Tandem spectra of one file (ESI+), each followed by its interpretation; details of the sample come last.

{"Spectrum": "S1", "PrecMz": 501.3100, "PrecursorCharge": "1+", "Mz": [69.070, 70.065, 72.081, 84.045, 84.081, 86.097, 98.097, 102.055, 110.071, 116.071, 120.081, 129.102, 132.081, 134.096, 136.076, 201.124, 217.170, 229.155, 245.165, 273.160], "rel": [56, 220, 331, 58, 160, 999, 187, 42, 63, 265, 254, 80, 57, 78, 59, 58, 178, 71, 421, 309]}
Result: Formula candidates: C32H41N2O3+, score 0.14. By mass alone: 136.076 C8H10NO+, 134.096 C9H12N+, 132.081 C9H10N+, 129.102 C6H13N2O+, 120.081 C8H10N+, 116.071 C5H10NO2+, 110.071 C5H8N3+, 98.097 C6H12N+, 86.097 C5H12N+, 84.081 C5H10N+, 84.045 C4H6NO+, 72.081 C4H10N+, 70.065 C4H8N+, 69.070 C5H9+. Possible markers: 120.081 (phenylalanine immonium), 86.097 (leucine or isoleucine immonium), 84.081 (lysine or pipecolate immonium). Retention time: 239 s.

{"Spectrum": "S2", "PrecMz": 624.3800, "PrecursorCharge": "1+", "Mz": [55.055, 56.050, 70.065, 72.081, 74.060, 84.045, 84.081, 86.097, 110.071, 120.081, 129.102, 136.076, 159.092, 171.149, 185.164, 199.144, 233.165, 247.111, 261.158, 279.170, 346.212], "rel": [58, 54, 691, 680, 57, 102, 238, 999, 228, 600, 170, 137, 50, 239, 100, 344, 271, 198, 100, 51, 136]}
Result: Formula candidates: C39H50N3O4+, score 0.08. By mass alone: 171.149 C9H19N2O+, 136.076 C8H10NO+, 129.102 C6H13N2O+, 120.081 C8H10N+, 110.071 C5H8N3+, 86.097 C5H12N+, 84.081 C5H10N+, 84.045 C4H6NO+, 74.060 C3H8NO+, 72.081 C4H10N+, 70.065 C4H8N+, 56.050 C3H6N+, 55.055 C4H7+. Possible markers: 120.081 (phenylalanine immonium), 110.071 (histidine immonium), 86.097 (leucine or isoleucine immonium). Retention time: 239 s.

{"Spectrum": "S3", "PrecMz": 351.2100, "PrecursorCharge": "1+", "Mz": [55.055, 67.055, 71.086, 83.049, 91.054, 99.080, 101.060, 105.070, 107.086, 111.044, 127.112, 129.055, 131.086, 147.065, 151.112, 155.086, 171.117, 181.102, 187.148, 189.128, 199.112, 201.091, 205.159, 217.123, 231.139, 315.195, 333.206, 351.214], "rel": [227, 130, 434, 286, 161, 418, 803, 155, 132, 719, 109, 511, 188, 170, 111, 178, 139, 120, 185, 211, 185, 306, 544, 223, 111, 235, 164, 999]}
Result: Formula candidates: C19H31N2O2S+, score 0.39. By mass alone: 171.117 C13H15+, 155.086 C12H11+, 151.112 C10H15O+, 131.086 C10H11+, 129.055 C6H9O3+, 127.112 C8H15O+, 111.044 C6H7O2+, 107.086 C8H11+, 105.070 C8H9+, 101.060 C5H9O2+, 99.080 C6H11O+, 91.054 C7H7+, 83.049 C5H7O+, 71.086 C5H11+, 67.055 C5H7+, 55.055 C4H7+. Possible markers: 91.054 (benzyl or tropylium). Retention time: 241 s.

{"Spectrum": "S4", "PrecMz": 515.2831, "PrecursorCharge": "1+", "Mz": [70.065, 72.081, 84.045, 84.081, 86.096, 110.071, 120.081, 129.102, 136.076, 143.118, 229.155, 301.153, 395.238, 455.264, 515.283], "rel": [365, 291, 119, 143, 876, 71, 232, 69, 50, 122, 134, 39, 42, 54, 999], "ion": ["C4H8N+", "C4H10N+", "C4H6NO+", "C5H10N+", "C5H12N+", "C5H8N3+", "C8H10N+", "C6H13N2O+", "C8H10NO+", "C7H15N2O+", "C11H21N2O3+", "", "", "C23H36N4NaO4+ (C2H4O2 lost)", "C25H40N4NaO6+ precursor"]}
Result: Best ion formula, uncertain: C25H40N4NaO6+. This ion alone may not settle the call. Estimated probability 0.55. Retention time: 241 s.

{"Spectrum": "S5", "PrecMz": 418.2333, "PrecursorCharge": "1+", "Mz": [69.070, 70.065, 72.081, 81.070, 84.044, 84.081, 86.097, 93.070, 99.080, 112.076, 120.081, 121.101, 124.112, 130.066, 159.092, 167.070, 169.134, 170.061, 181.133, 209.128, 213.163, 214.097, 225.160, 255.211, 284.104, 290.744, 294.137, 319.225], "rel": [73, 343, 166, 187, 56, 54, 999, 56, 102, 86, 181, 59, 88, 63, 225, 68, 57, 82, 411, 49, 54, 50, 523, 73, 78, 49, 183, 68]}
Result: Formula candidates: C22H32N3O5+, score 0.61. The first would be C22H31N3O5 as [M+H]+. Assuming C22H32N3O5+: main product ions: 255.211 C19H27+, 225.160 C12H21N2O2+, 214.097 C12H12N3O+, 213.163 C16H21+, 209.128 C11H17N2O2+, 181.133 C10H17N2O+, 170.061 C11H8NO+, 169.134 C9H17N2O+, 167.070 C9H11O3+, 159.092 C10H11N2+, 130.066 C9H8N+, 124.112 C8H14N+, 121.101 C9H13+, 120.081 C8H10N+, 112.076 C6H10NO+, 99.080 C6H11O+, 93.070 C7H9+, 86.097 C5H12N+, 84.081 C5H10N+, 84.044 C4H6NO+, 81.070 C6H9+, 72.081 C4H10N+, 70.065 C4H8N+, 69.070 C5H9+. Retention time: 241 s.

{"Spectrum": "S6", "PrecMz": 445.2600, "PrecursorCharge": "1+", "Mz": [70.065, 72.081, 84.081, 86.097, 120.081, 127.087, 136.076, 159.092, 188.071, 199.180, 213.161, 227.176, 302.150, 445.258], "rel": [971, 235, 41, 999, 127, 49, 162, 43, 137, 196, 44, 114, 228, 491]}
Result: By mass alone: 136.076 C8H10NO+, 120.081 C8H10N+, 86.097 C5H12N+, 72.081 C4H10N+, 70.065 C4H8N+. Possible markers: 136.076 (tyrosine immonium), 86.097 (leucine or isoleucine immonium), 70.065 (proline immonium). Retention time: 242 s.

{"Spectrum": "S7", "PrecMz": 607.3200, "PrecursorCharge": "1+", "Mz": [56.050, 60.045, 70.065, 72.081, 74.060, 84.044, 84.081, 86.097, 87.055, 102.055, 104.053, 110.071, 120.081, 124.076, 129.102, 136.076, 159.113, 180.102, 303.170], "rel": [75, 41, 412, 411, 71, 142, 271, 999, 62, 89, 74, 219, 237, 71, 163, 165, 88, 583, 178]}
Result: By mass alone: 159.113 C7H15N2O2+, 136.076 C8H10NO+, 129.102 C6H13N2O+, 124.076 C7H10NO+, 120.081 C8H10N+, 110.071 C5H8N3+, 102.055 C4H8NO2+, 87.055 C3H7N2O+, 86.097 C5H12N+, 84.081 C5H10N+, 84.044 C4H6NO+, 74.060 C3H8NO+, 72.081 C4H10N+, 70.065 C4H8N+, 56.050 C3H6N+. Possible markers: 136.076 (tyrosine immonium), 120.081 (phenylalanine immonium), 110.071 (histidine immonium). Retention time: 243 s.

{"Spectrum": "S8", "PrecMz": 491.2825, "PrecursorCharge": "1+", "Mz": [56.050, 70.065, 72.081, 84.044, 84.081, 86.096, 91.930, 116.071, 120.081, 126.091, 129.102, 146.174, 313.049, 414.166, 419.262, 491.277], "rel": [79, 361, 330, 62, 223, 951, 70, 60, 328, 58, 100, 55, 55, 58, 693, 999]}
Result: Formula candidates: C20H39N6O8+, score 0.18. By mass alone: 129.102 C6H13N2O+, 120.081 C8H10N+, 116.071 C5H10NO2+, 86.096 C5H12N+, 84.081 C5H10N+, 84.044 C4H6NO+, 72.081 C4H10N+, 70.065 C4H8N+, 56.050 C3H6N+. Possible markers: 120.081 (phenylalanine immonium), 86.096 (leucine or isoleucine immonium), 84.081 (lysine or pipecolate immonium). Retention time: 244 s.

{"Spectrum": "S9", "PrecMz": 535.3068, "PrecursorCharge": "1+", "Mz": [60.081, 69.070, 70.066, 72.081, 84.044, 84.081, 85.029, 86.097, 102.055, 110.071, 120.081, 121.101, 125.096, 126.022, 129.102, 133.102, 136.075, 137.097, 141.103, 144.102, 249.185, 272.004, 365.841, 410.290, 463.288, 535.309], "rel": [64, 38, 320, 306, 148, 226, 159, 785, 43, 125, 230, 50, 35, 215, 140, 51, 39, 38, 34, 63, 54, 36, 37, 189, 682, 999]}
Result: By mass alone: 144.102 C7H14NO2+, 133.102 C10H13+, 121.101 C9H13+, 120.081 C8H10N+, 110.071 C5H8N3+, 102.055 C4H8NO2+, 86.097 C5H12N+, 85.029 C4H5O2+, 84.081 C5H10N+, 84.044 C4H6NO+, 72.081 C4H10N+, 70.066 C4H8N+, 60.081 C3H10N+. Possible markers: 120.081 (phenylalanine immonium), 110.071 (histidine immonium), 86.097 (leucine or isoleucine immonium). Retention time: 246 s.

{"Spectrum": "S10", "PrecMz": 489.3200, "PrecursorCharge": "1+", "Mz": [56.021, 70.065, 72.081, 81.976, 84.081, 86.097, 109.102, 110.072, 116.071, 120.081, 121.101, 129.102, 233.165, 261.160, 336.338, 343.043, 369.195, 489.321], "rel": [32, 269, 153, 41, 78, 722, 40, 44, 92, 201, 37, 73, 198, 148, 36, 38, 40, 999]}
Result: By mass alone: 129.102 C6H13N2O+, 121.101 C9H13+, 120.081 C8H10N+, 116.071 C5H10NO2+, 86.097 C5H12N+, 84.081 C5H10N+, 72.081 C4H10N+, 70.065 C4H8N+. Possible markers: 120.081 (phenylalanine immonium), 86.097 (leucine or isoleucine immonium), 70.065 (proline immonium). Retention time: 246 s.

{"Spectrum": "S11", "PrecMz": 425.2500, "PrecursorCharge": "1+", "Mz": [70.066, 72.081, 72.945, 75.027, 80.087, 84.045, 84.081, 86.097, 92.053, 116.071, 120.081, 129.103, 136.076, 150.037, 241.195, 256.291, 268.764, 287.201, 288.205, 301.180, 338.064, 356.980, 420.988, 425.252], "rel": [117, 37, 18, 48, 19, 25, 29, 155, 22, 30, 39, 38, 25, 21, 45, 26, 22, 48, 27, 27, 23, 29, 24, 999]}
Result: By mass alone: 136.076 C8H10NO+, 129.103 C6H13N2O+, 120.081 C8H10N+, 116.071 C5H10NO2+, 86.097 C5H12N+, 84.081 C5H10N+, 84.045 C4H6NO+, 72.081 C4H10N+, 70.066 C4H8N+. Possible markers: 136.076 (tyrosine immonium), 120.081 (phenylalanine immonium), 86.097 (leucine or isoleucine immonium). Retention time: 246 s.

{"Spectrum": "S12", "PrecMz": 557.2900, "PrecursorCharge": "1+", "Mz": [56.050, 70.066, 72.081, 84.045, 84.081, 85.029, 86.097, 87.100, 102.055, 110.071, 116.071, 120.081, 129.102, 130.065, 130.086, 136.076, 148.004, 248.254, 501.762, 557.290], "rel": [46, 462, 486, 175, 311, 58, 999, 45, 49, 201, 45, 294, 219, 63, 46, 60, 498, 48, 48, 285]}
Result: By mass alone: 136.076 C8H10NO+, 130.065 C9H8N+, 129.102 C6H13N2O+, 120.081 C8H10N+, 110.071 C5H8N3+, 86.097 C5H12N+, 85.029 C4H5O2+, 84.081 C5H10N+, 84.045 C4H6NO+, 72.081 C4H10N+, 70.066 C4H8N+. Possible markers: 120.081 (phenylalanine immonium), 110.071 (histidine immonium), 86.097 (leucine or isoleucine immonium). Retention time: 247 s.

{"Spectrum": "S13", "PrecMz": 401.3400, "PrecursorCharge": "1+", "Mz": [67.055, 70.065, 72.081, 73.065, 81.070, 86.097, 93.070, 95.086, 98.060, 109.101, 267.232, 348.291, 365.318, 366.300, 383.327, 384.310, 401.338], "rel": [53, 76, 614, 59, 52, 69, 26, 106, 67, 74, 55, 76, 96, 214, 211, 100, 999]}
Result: By mass alone: 109.101 C8H13+, 98.060 C5H8NO+, 95.086 C7H11+, 86.097 C5H12N+, 81.070 C6H9+, 73.065 C4H9O+, 72.081 C4H10N+, 70.065 C4H8N+, 67.055 C5H7+. Retention time: 248 s.

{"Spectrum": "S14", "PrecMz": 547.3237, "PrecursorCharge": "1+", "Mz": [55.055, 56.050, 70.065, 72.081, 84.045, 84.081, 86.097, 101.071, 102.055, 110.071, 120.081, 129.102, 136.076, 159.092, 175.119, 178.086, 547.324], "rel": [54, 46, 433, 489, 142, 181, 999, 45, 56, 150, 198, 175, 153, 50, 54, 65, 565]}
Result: By mass alone: 136.076 C8H10NO+, 129.102 C6H13N2O+, 120.081 C8H10N+, 110.071 C5H8N3+, 102.055 C4H8NO2+, 86.097 C5H12N+, 84.081 C5H10N+, 84.045 C4H6NO+, 72.081 C4H10N+, 70.065 C4H8N+, 55.055 C4H7+. Possible markers: 136.076 (tyrosine immonium), 120.081 (phenylalanine immonium), 86.097 (leucine or isoleucine immonium). Retention time: 248 s.

{"Spectrum": "S15", "PrecMz": 462.2700, "PrecursorCharge": "1+", "Mz": [70.066, 72.081, 81.070, 86.097, 95.085, 107.086, 119.086, 120.080, 126.022, 133.101, 135.117, 145.101, 147.117, 159.117, 169.101, 185.133, 199.148, 208.064, 209.133, 211.149, 213.164, 227.144, 227.180, 319.242, 337.252, 338.257, 389.254, 462.267], "rel": [91, 177, 73, 325, 135, 89, 192, 96, 999, 73, 76, 87, 85, 270, 75, 74, 271, 272, 281, 90, 214, 462, 265, 485, 921, 84, 303, 740], "ion": ["C4H8N+", "C4H10N+", "C6H9+", "C5H12N+", "C7H11+", "C8H11+", "C9H11+", "C8H10N+", "C2H8NO3S+", "C10H13+", "C10H15+", "C11H13+", "C11H15+", "C12H15+", "C13H13+", "C14H17+", "C15H19+", "C7H14NO4S+", "C16H17+", "C16H19+", "C16H21+", "C16H19O+", "C17H23+", "C24H31+", "C24H33O+", "", "", "C26H40NO4S+ precursor"]}
Result: Best ion formula, uncertain: C26H40NO4S+. Estimated probability 0.64. Retention time: 250 s.

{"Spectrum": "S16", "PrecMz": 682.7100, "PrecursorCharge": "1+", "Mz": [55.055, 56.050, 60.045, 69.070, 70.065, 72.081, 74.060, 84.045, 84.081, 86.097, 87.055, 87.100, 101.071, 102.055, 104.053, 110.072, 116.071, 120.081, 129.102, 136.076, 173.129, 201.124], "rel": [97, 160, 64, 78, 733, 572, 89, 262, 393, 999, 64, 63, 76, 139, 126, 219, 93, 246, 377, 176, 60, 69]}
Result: By mass alone: 173.129 C8H17N2O2+, 136.076 C8H10NO+, 129.102 C6H13N2O+, 120.081 C8H10N+, 116.071 C5H10NO2+, 110.072 C5H8N3+, 102.055 C4H8NO2+, 101.071 C4H9N2O+, 87.055 C3H7N2O+, 86.097 C5H12N+, 84.081 C5H10N+, 84.045 C4H6NO+, 74.060 C3H8NO+, 72.081 C4H10N+, 70.065 C4H8N+, 69.070 C5H9+, 60.045 C2H6NO+, 56.050 C3H6N+, 55.055 C4H7+. Possible markers: 136.076 (tyrosine immonium), 120.081 (phenylalanine immonium), 110.072 (histidine immonium). Retention time: 251 s.

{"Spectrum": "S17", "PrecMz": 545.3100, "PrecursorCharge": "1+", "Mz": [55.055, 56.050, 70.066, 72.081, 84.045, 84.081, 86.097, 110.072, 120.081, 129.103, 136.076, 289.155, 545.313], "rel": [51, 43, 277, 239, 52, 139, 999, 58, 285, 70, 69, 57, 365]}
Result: By mass alone: 136.076 C8H10NO+, 129.103 C6H13N2O+, 120.081 C8H10N+, 110.072 C5H8N3+, 86.097 C5H12N+, 84.081 C5H10N+, 84.045 C4H6NO+, 72.081 C4H10N+, 70.066 C4H8N+, 55.055 C4H7+. Possible markers: 120.081 (phenylalanine immonium), 86.097 (leucine or isoleucine immonium), 70.066 (proline immonium). Retention time: 252 s.

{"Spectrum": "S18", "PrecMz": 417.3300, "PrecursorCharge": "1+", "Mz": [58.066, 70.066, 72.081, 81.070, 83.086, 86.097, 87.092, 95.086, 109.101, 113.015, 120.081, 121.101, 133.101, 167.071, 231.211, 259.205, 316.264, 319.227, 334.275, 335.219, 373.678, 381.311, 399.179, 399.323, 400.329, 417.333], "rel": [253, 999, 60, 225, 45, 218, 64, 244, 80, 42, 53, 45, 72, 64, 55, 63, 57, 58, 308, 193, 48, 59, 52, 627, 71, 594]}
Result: By mass alone: 167.071 C9H11O3+, 133.101 C10H13+, 120.081 C8H10N+, 109.101 C8H13+, 95.086 C7H11+, 87.092 C4H11N2+, 86.097 C5H12N+, 81.070 C6H9+, 72.081 C4H10N+, 70.066 C4H8N+, 58.066 C3H8N+. Possible markers: 86.097 (leucine or isoleucine immonium), 70.066 (proline immonium). Retention time: 252 s.

{"Spectrum": "S19", "PrecMz": 461.2717, "PrecursorCharge": "1+", "Mz": [126.022, 337.252, 389.251, 390.255, 461.273], "rel": [65, 48, 938, 75, 999], "ion": ["", "", "C18H38NaO7+ (C3H4O2 lost)", "", "C21H42NaO9+ precursor"]}
Result: C21H42NaO9+; most likely C21H42O9 as [M+Na]+. No structure assigned. A better scan would help confirm this. Estimated probability 0.91. Retention time: 253 s.
Chance of each structure for C21H42O9 [M+Na]+: CCCCCCOCCOCCOCCOCCOCCOCCOCCC(=O)O: 0.35; CC(O)COC(C)COC(C)COC(C)COC(C)COC(C)COCCC(=O)O: 0.15; other: 0.50

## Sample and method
Organism: Mus musculus
Instrument: Q Exactive
This injection: method: reverse phase C18, positive ESI, Q Exactive; extract: methanol-water (1:1); material: caecum
Data set: ABX 3D Mouse Plates 1-16
Tags: 3DMouse
